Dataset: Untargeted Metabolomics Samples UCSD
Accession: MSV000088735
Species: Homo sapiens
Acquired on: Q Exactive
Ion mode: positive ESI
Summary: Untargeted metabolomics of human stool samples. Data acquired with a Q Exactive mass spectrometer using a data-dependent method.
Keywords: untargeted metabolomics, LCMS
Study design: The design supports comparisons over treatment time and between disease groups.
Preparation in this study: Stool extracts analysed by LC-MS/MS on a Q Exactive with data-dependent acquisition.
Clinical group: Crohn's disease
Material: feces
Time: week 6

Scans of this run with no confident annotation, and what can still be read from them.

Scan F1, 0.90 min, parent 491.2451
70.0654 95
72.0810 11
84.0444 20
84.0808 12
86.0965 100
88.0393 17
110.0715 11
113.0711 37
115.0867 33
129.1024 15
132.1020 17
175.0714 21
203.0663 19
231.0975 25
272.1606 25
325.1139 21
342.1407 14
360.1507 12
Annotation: Tentative composition C19H35N6O9+. This scan alone may not settle the call. Estimated probability 0.55.
Peak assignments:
- 70.0654 C4H8N+
- 72.0810 C4H10N+
- 84.0444 C4H6NO+
- 84.0808 C5H10N+
- 86.0965 C5H12N+
- 88.0393 C3H6NO2+
- 110.0715 C5H8N3+
- 113.0711 C5H9N2O+
- 115.0867 C5H11N2O+
- 129.1024 C6H13N2O+
- 132.1020 C6H14NO2+
- 175.0714 C6H11N2O4+
- 203.0663 C7H11N2O5+
- 231.0975 C9H15N2O5+
- 272.1606 C12H22N3O4+
- 342.1407 C13H20N5O6+ (loss of C6H15NO3)
- 360.1507 C13H22N5O7+ (loss of C6H13NO2)

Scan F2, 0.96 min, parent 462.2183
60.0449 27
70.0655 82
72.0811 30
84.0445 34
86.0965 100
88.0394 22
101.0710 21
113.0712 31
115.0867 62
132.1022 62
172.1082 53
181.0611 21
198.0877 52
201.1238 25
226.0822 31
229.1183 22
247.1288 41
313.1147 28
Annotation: Ion C18H32N5O9+, likely [M+H]+ of C18H31N5O9; structure open. This scan alone may not settle the call. Estimated probability 0.70.
Peak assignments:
- 60.0449 C2H6NO+
- 70.0655 C4H8N+
- 72.0811 C4H10N+
- 84.0445 C4H6NO+
- 86.0965 C5H12N+
- 88.0394 C3H6NO2+
- 101.0710 C4H9N2O+
- 113.0712 C5H9N2O+
- 115.0867 C5H11N2O+
- 132.1022 C6H14NO2+
- 172.1082 C7H14N3O2+
- 181.0611 C8H9N2O3+
- 198.0877 C8H12N3O3+
- 201.1238 C9H17N2O3+
- 226.0822 C9H12N3O4+
- 229.1183 C10H17N2O4+
- 247.1288 C10H19N2O5+
- 313.1147 C12H17N4O6+ (loss of C6H15NO3)

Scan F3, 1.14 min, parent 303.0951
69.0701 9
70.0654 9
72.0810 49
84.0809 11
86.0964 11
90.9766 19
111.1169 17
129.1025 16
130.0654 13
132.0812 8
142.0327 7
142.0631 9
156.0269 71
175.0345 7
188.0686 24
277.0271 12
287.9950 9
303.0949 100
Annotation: Tentative composition C13H16N2NaO5+. This scan alone may not settle the call. Estimated probability 0.79.
Peak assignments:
- 69.0701 C5H9+
- 70.0654 C4H8N+
- 72.0810 C4H10N+
- 84.0809 C5H10N+
- 86.0964 C5H12N+
- 129.1025 C6H13N2O+ (loss of C7H3NaO4)
- 130.0654 C9H8N+ (loss of C4H8NNaO5)
- 132.0812 C9H10N+ (loss of C4H6NNaO5)
- 142.0631 C8H9NNa+ (loss of C5H7NO5)
- 156.0269 C4H7NNaO4+ (loss of C9H9NO)
- 175.0345 C5H7N2O5+ (loss of C8H9Na)
- 188.0686 C9H11NNaO2+ (loss of C4H5NO3)
- 303.0949 C13H16N2NaO5+ (precursor)
Chance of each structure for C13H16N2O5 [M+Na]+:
- H-phe-asp-oh, NC(Cc1ccccc1)C(=O)NC(CC(=O)O)C(=O)O: 0.06
- Asp-Phe, NC(CC(=O)O)C(=O)NC(Cc1ccccc1)C(=O)O: 0.04
- not listed: 0.90

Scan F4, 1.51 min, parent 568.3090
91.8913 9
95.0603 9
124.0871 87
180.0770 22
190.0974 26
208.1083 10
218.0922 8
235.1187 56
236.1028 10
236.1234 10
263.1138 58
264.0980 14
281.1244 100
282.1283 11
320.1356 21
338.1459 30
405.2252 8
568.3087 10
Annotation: Ion C25H42N7O8+, likely [M+H]+ of C25H41N7O8; structure open. Estimated probability 0.79.
Peak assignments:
- 95.0603 C5H7N2+
- 124.0871 C6H10N3+
- 180.0770 C8H10N3O2+
- 190.0974 C10H12N3O+
- 208.1083 C10H14N3O2+
- 218.0922 C11H12N3O2+
- 236.1028 C11H14N3O3+
- 263.1138 C12H15N4O3+
- 264.0980 C12H14N3O4+
- 281.1244 C12H17N4O4+
- 320.1356 C14H18N5O4+
- 338.1459 C14H20N5O5+
- 405.2252 C19H29N6O4+ (loss of C6H13NO4)
- 568.3087 C25H42N7O8+ (precursor)
Chance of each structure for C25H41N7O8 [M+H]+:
- CCC(C)C(NC(N)=O)C(=O)NC(Cc1cn(C)cn1)C(=O)NC(CCC(=O)O)C(=O)NC(CC(C)C)C(=O)O (in silico): 0.13
- not listed: 0.87

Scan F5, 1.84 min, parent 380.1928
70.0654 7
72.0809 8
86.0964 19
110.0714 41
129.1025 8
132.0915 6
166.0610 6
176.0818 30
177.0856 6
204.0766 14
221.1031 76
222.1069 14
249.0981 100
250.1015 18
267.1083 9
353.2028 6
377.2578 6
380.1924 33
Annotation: Ion C17H26N5O5+, likely [M+H]+ of C17H25N5O5; structure open. Estimated probability 0.70.
Peak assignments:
- 70.0654 C4H8N+
- 72.0809 C4H10N+
- 86.0964 C5H12N+
- 110.0714 C5H8N3+
- 129.1025 C6H13N2O+
- 166.0610 C7H8N3O2+
- 176.0818 C9H10N3O+
- 204.0766 C10H10N3O2+ (loss of C7H16N2O3)
- 221.1031 C10H13N4O2+ (loss of C7H13NO3)
- 249.0981 C11H13N4O3+ (loss of C6H13NO2)
- 267.1083 C11H15N4O4+ (loss of C6H11NO)
- 380.1924 C17H26N5O5+ (precursor)

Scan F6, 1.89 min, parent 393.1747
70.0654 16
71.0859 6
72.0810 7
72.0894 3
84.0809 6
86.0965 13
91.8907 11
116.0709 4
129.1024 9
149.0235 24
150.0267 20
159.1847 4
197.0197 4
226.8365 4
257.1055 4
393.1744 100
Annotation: Ion C16H26N4NaO6+, likely [M+Na]+ of C16H26N4O6; structure open. This ion alone may not settle the call. Estimated probability 0.77.
Peak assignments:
- 70.0654 C4H8N+
- 71.0859 C5H11+
- 72.0810 C4H10N+
- 84.0809 C5H10N+
- 86.0965 C5H12N+
- 116.0709 C5H10NO2+
- 129.1024 C6H13N2O+
- 149.0235 C8H5O3+
- 150.0267 C4H5N3NaO2+
- 197.0197 C7H5N2O5+ (loss of C9H21N2NaO)
- 257.1055 C15H15NO3+•
- 393.1744 C16H26N4NaO6+ (precursor)

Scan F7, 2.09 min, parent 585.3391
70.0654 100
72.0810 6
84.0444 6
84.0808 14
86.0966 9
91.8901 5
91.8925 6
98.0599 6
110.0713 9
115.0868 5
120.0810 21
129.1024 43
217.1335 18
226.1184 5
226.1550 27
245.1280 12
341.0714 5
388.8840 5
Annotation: Fragments with one fitting formula: 129.1024 C6H13N2O+, 120.0810 C8H10N+, 115.0868 C5H11N2O+, 110.0713 C5H8N3+, 98.0599 C5H8NO+, 86.0966 C5H12N+, 84.0808 C5H10N+, 84.0444 C4H6NO+, 72.0810 C4H10N+, 70.0654 C4H8N+. Commonly read as 120.0810 (phenylalanine immonium), 70.0654 (proline immonium), though other structures fit. Tentative formulas, best first: C30H45N6O6+ (84% of fragment height). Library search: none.

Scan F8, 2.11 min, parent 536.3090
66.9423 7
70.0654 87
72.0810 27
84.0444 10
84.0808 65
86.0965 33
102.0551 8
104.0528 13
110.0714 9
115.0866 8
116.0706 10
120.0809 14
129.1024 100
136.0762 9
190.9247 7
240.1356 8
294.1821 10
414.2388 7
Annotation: Fragments with one fitting formula: 136.0762 C8H10NO+, 129.1024 C6H13N2O+, 120.0809 C8H10N+, 116.0706 C5H10NO2+, 115.0866 C5H11N2O+, 110.0714 C5H8N3+, 102.0551 C4H8NO2+, 86.0965 C5H12N+, 84.0808 C5H10N+, 84.0444 C4H6NO+, 72.0810 C4H10N+, 70.0654 C4H8N+. Commonly read as 86.0965 (leucine or isoleucine immonium), 84.0808 (lysine or pipecolate immonium), 70.0654 (proline immonium), though other structures fit. No formula scored well. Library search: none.

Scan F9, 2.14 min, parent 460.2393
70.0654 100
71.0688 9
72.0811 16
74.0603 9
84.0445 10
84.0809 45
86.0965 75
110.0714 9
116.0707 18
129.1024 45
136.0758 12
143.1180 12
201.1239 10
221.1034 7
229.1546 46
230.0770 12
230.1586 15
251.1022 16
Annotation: Fragments with one fitting formula: 143.1180 C7H15N2O+, 136.0758 C8H10NO+, 129.1024 C6H13N2O+, 116.0707 C5H10NO2+, 110.0714 C5H8N3+, 86.0965 C5H12N+, 84.0809 C5H10N+, 84.0445 C4H6NO+, 74.0603 C3H8NO+, 72.0811 C4H10N+, 70.0654 C4H8N+. Commonly read as 86.0965 (leucine or isoleucine immonium), 84.0809 (lysine or pipecolate immonium), 70.0654 (proline immonium), though other structures fit. No formula scored well. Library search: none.

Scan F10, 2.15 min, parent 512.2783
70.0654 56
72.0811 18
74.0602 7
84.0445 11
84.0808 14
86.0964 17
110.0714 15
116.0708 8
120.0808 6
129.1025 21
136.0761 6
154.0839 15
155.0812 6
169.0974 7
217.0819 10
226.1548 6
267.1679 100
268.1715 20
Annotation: Fragments with one fitting formula: 169.0974 C8H13N2O2+, 155.0812 C7H11N2O2+, 136.0761 C8H10NO+, 129.1025 C6H13N2O+, 120.0808 C8H10N+, 116.0708 C5H10NO2+, 110.0714 C5H8N3+, 86.0964 C5H12N+, 84.0808 C5H10N+, 84.0445 C4H6NO+, 74.0602 C3H8NO+, 72.0811 C4H10N+, 70.0654 C4H8N+. Commonly read as 110.0714 (histidine immonium), 86.0964 (leucine or isoleucine immonium), 70.0654 (proline immonium), though other structures fit. No formula scored well. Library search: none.

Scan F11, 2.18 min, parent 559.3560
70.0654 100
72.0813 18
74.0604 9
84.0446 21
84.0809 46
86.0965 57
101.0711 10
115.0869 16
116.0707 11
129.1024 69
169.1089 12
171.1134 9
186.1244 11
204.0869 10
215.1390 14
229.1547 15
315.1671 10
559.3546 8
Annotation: Fragments with one fitting formula: 171.1134 C8H15N2O2+, 169.1089 C7H13N4O+, 129.1024 C6H13N2O+, 116.0707 C5H10NO2+, 115.0869 C5H11N2O+, 101.0711 C4H9N2O+, 86.0965 C5H12N+, 84.0809 C5H10N+, 84.0446 C4H6NO+, 74.0604 C3H8NO+, 72.0813 C4H10N+, 70.0654 C4H8N+. Commonly read as 86.0965 (leucine or isoleucine immonium), 84.0809 (lysine or pipecolate immonium), 84.0446 (glutamate or glutamine fragment), though other structures fit. No formula scored well. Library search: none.

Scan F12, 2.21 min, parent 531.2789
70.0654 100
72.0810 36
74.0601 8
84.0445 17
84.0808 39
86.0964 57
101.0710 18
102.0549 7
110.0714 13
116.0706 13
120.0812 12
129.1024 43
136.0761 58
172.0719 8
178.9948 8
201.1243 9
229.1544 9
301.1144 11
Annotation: Fragments with one fitting formula: 172.0719 C6H10N3O3+, 136.0761 C8H10NO+, 129.1024 C6H13N2O+, 120.0812 C8H10N+, 116.0706 C5H10NO2+, 110.0714 C5H8N3+, 102.0549 C4H8NO2+, 101.0710 C4H9N2O+, 86.0964 C5H12N+, 84.0808 C5H10N+, 84.0445 C4H6NO+, 74.0601 C3H8NO+, 72.0810 C4H10N+, 70.0654 C4H8N+. Commonly read as 136.0761 (tyrosine immonium), 86.0964 (leucine or isoleucine immonium), 84.0808 (lysine or pipecolate immonium), though other structures fit. Tentative formulas, best first: C25H40N4NaO7+ (97% of fragment height). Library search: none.

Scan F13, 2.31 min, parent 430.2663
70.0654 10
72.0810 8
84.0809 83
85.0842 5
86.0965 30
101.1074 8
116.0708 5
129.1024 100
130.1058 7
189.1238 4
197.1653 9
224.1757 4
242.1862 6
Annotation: Tentative composition C19H36N5O6+. Estimated probability 0.70.
Peak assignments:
- 70.0654 C4H8N+
- 72.0810 C4H10N+
- 84.0809 C5H10N+
- 86.0965 C5H12N+
- 101.1074 C5H13N2+
- 116.0708 C5H10NO2+
- 129.1024 C6H13N2O+
- 189.1238 C8H17N2O3+
- 197.1653 C11H21N2O+
- 224.1757 C12H22N3O+
- 242.1862 C12H24N3O2+ (loss of C7H12N2O4)

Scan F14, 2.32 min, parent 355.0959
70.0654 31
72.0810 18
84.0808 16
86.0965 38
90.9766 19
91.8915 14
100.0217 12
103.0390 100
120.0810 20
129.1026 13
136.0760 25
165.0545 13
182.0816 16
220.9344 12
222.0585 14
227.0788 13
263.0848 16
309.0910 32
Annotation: Tentative composition C15H19N2O6S+. Estimated probability 0.57.
Peak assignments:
- 70.0654 C4H8N+
- 72.0810 C4H10N+
- 84.0808 C5H10N+
- 86.0965 C5H12N+
- 100.0217 C4H6NS+
- 103.0390 C4H7O3+
- 120.0810 C8H10N+
- 129.1026 C6H13N2O+
- 136.0760 C8H10NO+
- 165.0545 C9H9O3+ (loss of C6H10N2O3S)
- 182.0816 C9H12NO3+ (loss of C6H7NO3S)
- 222.0585 C11H12NO2S+ (loss of C4H7NO4)
- 227.0788 C10H13NO5+•
- 263.0848 C13H15N2O2S+ (loss of C2H4O4)
- 309.0910 C14H17N2O4S+ (loss of CH2O2)

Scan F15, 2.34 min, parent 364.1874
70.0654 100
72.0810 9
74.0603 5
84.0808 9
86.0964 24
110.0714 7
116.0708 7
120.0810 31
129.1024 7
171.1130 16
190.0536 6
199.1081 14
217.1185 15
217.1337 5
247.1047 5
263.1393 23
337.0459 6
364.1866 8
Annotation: [M+H]+ of C18H25N3O5; probably Thr-Pro-Phe, CC(O)C(N)C(=O)N1CCCC1C(=O)NC(Cc1ccccc1)C(=O)O or a near isomer. Estimated probability 0.72.
Peak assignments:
- 70.0654 C4H8N+
- 72.0810 C4H10N+
- 74.0603 C3H8NO+
- 84.0808 C5H10N+
- 86.0964 C5H12N+
- 110.0714 C5H8N3+
- 116.0708 C5H10NO2+
- 120.0810 C8H10N+
- 129.1024 C6H13N2O+
- 171.1130 C8H15N2O2+ (loss of C10H11NO3)
- 199.1081 C9H15N2O3+ (loss of C9H11NO2)
- 217.1185 C9H17N2O4+ (loss of C9H9NO)
- 217.1337 C13H17N2O+ (loss of C5H9NO4)
- 263.1393 C14H19N2O3+ (loss of C4H7NO2)
- 364.1866 C18H26N3O5+ (precursor)
Chance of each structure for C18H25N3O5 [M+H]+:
- Thr-Pro-Phe, CC(O)C(N)C(=O)N1CCCC1C(=O)NC(Cc1ccccc1)C(=O)O: 0.72
- not listed: 0.28

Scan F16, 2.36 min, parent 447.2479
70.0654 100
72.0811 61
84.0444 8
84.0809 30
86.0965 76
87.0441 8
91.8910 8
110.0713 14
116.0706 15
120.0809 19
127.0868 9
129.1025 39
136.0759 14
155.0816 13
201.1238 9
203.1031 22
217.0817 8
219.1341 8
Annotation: Fragments with one fitting formula: 155.0816 C7H11N2O2+, 136.0759 C8H10NO+, 129.1025 C6H13N2O+, 127.0868 C6H11N2O+, 120.0809 C8H10N+, 116.0706 C5H10NO2+, 110.0713 C5H8N3+, 87.0441 C4H7O2+, 86.0965 C5H12N+, 84.0809 C5H10N+, 84.0444 C4H6NO+, 72.0811 C4H10N+, 70.0654 C4H8N+. Commonly read as 120.0809 (phenylalanine immonium), 86.0965 (leucine or isoleucine immonium), 84.0809 (lysine or pipecolate immonium), though other structures fit. Tentative formulas, best first: C24H35N2O6+ (90% of fragment height). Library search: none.

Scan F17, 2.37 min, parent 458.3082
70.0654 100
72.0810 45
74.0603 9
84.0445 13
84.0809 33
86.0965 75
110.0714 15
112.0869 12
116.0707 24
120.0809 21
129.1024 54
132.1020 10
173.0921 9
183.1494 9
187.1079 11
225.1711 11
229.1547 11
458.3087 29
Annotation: Tentative composition C20H40N7O5+. Estimated probability 0.72.
Peak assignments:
- 70.0654 C4H8N+
- 72.0810 C4H10N+
- 74.0603 C3H8NO+
- 84.0445 C4H6NO+
- 84.0809 C5H10N+
- 86.0965 C5H12N+
- 110.0714 C5H8N3+
- 112.0869 C5H10N3+
- 116.0707 C5H10NO2+
- 120.0809 C8H10N+
- 129.1024 C6H13N2O+
- 132.1020 C6H14NO2+
- 173.0921 C7H13N2O3+
- 183.1494 C10H19N2O+
- 187.1079 C8H15N2O3+
- 225.1711 C11H21N4O+
- 229.1547 C11H21N2O3+
- 458.3087 C20H40N7O5+ (precursor)

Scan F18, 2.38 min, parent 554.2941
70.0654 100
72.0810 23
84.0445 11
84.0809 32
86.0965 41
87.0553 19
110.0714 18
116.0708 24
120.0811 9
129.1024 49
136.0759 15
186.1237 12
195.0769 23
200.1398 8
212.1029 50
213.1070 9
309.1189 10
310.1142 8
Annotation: Fragments with one fitting formula: 136.0759 C8H10NO+, 129.1024 C6H13N2O+, 120.0811 C8H10N+, 116.0708 C5H10NO2+, 110.0714 C5H8N3+, 87.0553 C3H7N2O+, 86.0965 C5H12N+, 84.0809 C5H10N+, 84.0445 C4H6NO+, 72.0810 C4H10N+, 70.0654 C4H8N+. Commonly read as 110.0714 (histidine immonium), 86.0965 (leucine or isoleucine immonium), 84.0809 (lysine or pipecolate immonium), though other structures fit. No formula scored well. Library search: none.

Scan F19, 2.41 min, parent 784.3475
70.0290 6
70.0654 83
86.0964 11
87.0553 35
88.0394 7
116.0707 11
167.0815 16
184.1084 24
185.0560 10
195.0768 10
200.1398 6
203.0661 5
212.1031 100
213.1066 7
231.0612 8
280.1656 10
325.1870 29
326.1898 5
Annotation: Fragments with one fitting formula: 167.0815 C8H11N2O2+, 116.0707 C5H10NO2+, 88.0394 C3H6NO2+, 87.0553 C3H7N2O+, 86.0964 C5H12N+, 70.0654 C4H8N+, 70.0290 C3H4NO+. Commonly read as 70.0654 (proline immonium), though other structures fit. No formula scored well. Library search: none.

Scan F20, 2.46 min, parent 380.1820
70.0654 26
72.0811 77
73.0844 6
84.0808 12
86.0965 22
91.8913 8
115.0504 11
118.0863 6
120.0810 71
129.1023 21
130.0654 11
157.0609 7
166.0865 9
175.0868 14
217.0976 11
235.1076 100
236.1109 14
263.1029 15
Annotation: Tentatively Asp-Phe-Val, CC(C)C(NC(=O)C(Cc1ccccc1)NC(=O)C(N)CC(=O)O)C(=O)O or a related isomer (C18H25N3O6, [M+H]+). Estimated probability 0.54.
Peak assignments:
- 70.0654 C4H8N+
- 72.0811 C4H10N+
- 84.0808 C5H10N+
- 86.0965 C5H12N+
- 115.0504 C4H7N2O2+
- 118.0863 C5H12NO2+
- 120.0810 C8H10N+
- 129.1023 C6H13N2O+
- 130.0654 C9H8N+
- 157.0609 C6H9N2O3+
- 166.0865 C9H12NO2+
- 175.0868 C10H11N2O+
- 217.0976 C12H13N2O2+ (loss of C6H13NO4)
- 235.1076 C12H15N2O3+ (loss of C6H11NO3)
- 263.1029 C13H15N2O4+ (loss of C5H11NO2)
Chance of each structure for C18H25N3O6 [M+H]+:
- Asp-Phe-Val, CC(C)C(NC(=O)C(Cc1ccccc1)NC(=O)C(N)CC(=O)O)C(=O)O: 0.54
- Phe-Asp-Val, CC(C)C(NC(=O)C(CC(=O)O)NC(=O)C(N)Cc1ccccc1)C(=O)O: 0.04
- not listed: 0.42

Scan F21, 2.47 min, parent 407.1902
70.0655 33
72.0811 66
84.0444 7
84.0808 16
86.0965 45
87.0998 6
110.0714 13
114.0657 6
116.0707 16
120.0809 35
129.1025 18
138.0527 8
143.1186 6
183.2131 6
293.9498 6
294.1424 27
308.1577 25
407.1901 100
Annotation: Tentative composition C17H28N4NaO6+. This ion alone may not settle the call. Estimated probability 0.74.
Peak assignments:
- 70.0655 C4H8N+
- 72.0811 C4H10N+
- 84.0444 C4H6NO+
- 84.0808 C5H10N+
- 86.0965 C5H12N+
- 110.0714 C5H8N3+
- 114.0657 C4H8N3O+
- 116.0707 C5H10NO2+
- 120.0809 C8H10N+
- 129.1025 C6H13N2O+
- 138.0527 C5H9NNaO2+
- 143.1186 C7H15N2O+
- 294.1424 C12H21N3NaO4+ (loss of C5H7NO2)
- 308.1577 C13H23N3NaO4+ (loss of C4H5NO2)
- 407.1901 C17H28N4NaO6+ (precursor)

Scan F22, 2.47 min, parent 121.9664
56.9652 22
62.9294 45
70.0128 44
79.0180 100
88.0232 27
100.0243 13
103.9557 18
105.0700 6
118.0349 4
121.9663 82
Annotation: Mass differences fit H2O to 103.9557. No formula scored well. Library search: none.

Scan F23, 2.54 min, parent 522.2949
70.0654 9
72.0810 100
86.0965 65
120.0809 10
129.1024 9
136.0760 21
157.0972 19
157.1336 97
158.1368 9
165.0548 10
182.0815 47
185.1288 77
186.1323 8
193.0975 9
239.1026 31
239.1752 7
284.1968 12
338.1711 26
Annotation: Fragments with one fitting formula: 157.1336 C8H17N2O+, 157.0972 C7H13N2O2+, 136.0760 C8H10NO+, 129.1024 C6H13N2O+, 120.0809 C8H10N+, 86.0965 C5H12N+, 72.0810 C4H10N+, 70.0654 C4H8N+. Commonly read as 136.0760 (tyrosine immonium), 86.0965 (leucine or isoleucine immonium), though other structures fit. No formula scored well. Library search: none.

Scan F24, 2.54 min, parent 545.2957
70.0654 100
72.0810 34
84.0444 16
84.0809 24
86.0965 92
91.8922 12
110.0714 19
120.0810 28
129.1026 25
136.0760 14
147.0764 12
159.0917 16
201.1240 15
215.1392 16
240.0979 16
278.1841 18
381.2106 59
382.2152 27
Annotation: Fragments with one fitting formula: 159.0917 C10H11N2+, 147.0764 C5H11N2O3+, 136.0760 C8H10NO+, 129.1026 C6H13N2O+, 120.0810 C8H10N+, 110.0714 C5H8N3+, 86.0965 C5H12N+, 84.0809 C5H10N+, 84.0444 C4H6NO+, 72.0810 C4H10N+, 70.0654 C4H8N+. Commonly read as 159.0917 (tryptophan immonium), 120.0810 (phenylalanine immonium), 110.0714 (histidine immonium), though other structures fit. No formula scored well. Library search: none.

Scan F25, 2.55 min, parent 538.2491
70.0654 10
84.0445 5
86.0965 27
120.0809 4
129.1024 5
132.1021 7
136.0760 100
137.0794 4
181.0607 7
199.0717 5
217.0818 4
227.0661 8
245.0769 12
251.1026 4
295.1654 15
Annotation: Fragments with one fitting formula: 136.0760 C8H10NO+, 132.1021 C6H14NO2+, 86.0965 C5H12N+, 70.0654 C4H8N+. Commonly read as 136.0760 (tyrosine immonium), 86.0965 (leucine or isoleucine immonium), though other structures fit. No formula scored well. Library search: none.
